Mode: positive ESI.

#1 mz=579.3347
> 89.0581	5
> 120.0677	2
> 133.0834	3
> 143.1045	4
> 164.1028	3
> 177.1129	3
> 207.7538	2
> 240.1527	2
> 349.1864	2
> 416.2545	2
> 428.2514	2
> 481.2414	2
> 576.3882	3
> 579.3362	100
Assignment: The ion is C26H52NaO12+. Another ion of the same compound would help confirm this. Observed at 4.5 min.

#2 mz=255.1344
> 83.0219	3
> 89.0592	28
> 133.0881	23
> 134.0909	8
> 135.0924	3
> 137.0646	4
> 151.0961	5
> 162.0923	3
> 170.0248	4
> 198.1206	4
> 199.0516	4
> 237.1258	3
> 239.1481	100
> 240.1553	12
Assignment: Ion formula probably C12H19N2O4+. A better scan would help confirm this. Some main peaks are unassigned, so the spectrum may be mixed. Observed at 2.3 min.

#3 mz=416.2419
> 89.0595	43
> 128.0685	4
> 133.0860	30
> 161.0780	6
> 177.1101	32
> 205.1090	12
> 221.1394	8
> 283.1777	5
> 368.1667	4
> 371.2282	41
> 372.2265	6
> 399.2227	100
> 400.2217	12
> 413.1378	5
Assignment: Fragments with one fitting formula: 89.0595 C4H9O2+. Possible markers: 89.0595 (polyethylene glycol unit). Formula: undetermined. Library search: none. Observed at 3.0 min.

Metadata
Organism: Homo sapiens
Mass spectrometer: maXis
Study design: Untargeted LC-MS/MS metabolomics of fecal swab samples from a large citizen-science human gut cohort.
Clinical group: unhealthy (not otherwise specified)
Extract: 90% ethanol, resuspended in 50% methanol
Material: feces
Title: AmericanGut3K dataset
Keywords: Fecal
